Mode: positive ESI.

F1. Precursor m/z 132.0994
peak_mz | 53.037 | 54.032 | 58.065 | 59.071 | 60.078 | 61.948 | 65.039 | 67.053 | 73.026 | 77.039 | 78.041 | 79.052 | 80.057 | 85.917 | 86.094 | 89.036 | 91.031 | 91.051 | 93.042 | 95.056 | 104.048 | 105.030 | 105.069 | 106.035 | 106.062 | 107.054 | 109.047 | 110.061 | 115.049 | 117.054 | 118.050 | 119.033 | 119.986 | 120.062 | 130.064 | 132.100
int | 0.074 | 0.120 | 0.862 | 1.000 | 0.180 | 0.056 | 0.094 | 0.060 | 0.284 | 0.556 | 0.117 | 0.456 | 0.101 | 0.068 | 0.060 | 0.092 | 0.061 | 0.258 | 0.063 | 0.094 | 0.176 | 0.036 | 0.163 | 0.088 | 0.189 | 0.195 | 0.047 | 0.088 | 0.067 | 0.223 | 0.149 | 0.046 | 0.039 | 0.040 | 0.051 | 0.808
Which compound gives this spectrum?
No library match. No formula scored well. Losses from the precursor: C3H9N to 73.026. By mass alone: 58.065 C3H8N+. Eluted at 0.8 min.

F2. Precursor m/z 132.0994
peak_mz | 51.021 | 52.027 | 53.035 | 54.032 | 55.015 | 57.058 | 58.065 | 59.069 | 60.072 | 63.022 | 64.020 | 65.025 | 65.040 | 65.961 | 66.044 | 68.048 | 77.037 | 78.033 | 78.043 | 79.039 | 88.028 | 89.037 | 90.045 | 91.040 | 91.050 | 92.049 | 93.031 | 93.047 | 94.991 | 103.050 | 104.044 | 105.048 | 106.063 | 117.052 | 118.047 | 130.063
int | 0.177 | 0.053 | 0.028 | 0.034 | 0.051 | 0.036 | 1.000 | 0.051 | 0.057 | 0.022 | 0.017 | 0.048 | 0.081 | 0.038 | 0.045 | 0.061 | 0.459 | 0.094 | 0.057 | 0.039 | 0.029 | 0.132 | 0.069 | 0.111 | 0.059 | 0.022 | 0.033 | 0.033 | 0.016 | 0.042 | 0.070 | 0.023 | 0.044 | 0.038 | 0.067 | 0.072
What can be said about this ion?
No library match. No formula scored well. By mass alone: 58.065 C3H8N+. Eluted at 0.8 min.

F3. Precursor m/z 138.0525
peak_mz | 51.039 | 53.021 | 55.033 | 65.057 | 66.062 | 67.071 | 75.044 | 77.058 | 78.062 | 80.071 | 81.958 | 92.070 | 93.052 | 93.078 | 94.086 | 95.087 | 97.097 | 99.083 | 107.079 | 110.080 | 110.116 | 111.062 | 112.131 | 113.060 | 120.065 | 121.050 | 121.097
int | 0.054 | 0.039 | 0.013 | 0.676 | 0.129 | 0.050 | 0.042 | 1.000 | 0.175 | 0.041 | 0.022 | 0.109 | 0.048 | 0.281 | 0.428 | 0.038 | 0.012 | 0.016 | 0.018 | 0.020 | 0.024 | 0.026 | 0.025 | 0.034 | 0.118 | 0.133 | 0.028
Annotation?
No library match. No formula scored well. By mass alone: 77.058 C3H9O2+. Eluted at 0.9 min.

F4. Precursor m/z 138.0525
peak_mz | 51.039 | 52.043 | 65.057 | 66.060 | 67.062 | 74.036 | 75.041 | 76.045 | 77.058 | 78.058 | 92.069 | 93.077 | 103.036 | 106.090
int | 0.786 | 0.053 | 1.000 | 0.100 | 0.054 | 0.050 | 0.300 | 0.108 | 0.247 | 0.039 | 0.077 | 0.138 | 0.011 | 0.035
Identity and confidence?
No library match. No formula scored well. By mass alone: 77.058 C3H9O2+. Eluted at 0.9 min.

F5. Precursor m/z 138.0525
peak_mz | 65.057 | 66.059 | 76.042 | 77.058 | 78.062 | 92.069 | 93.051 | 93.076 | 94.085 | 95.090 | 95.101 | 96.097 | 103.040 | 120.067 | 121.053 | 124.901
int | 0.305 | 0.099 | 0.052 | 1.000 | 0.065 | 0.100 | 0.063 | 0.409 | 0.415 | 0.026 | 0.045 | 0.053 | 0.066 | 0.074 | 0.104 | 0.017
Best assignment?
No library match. No formula scored well. Eluted at 0.9 min.

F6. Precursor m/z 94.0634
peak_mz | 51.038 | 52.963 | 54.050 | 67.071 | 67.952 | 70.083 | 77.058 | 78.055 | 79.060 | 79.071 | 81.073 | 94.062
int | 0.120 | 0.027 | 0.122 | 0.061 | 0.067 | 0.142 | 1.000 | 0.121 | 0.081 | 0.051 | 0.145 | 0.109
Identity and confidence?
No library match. No formula scored well. Eluted at 0.9 min.

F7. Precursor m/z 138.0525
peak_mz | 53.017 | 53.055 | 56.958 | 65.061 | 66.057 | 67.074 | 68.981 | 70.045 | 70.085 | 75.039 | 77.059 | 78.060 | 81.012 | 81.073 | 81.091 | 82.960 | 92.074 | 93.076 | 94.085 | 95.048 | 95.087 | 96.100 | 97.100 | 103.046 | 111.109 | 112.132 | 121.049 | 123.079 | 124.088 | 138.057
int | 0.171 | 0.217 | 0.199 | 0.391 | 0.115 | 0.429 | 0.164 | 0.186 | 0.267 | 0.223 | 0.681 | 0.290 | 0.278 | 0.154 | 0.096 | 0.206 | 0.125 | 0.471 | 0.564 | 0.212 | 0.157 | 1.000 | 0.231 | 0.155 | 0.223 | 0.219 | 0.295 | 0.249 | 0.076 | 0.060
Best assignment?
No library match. No formula scored well. Losses from the precursor: HNCO to 95.048. By mass alone: 77.059 C3H9O2+. Eluted at 1.0 min.

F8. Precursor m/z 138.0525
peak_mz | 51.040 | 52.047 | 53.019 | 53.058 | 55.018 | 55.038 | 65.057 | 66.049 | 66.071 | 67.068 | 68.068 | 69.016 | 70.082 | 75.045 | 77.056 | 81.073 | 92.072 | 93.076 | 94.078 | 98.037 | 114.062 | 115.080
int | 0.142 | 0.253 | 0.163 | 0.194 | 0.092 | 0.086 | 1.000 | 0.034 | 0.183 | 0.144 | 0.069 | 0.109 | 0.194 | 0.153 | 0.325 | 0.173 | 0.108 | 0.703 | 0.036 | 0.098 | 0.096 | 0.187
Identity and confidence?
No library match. No formula scored well. By mass alone: 75.045 C3H7O2+, 55.018 C3H3O+. Eluted at 1.0 min.

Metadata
Sample origin: Antarctic bacteria
MS platform: Agilent QTOF
Medium: R2YE
Treatment: untreated control
Data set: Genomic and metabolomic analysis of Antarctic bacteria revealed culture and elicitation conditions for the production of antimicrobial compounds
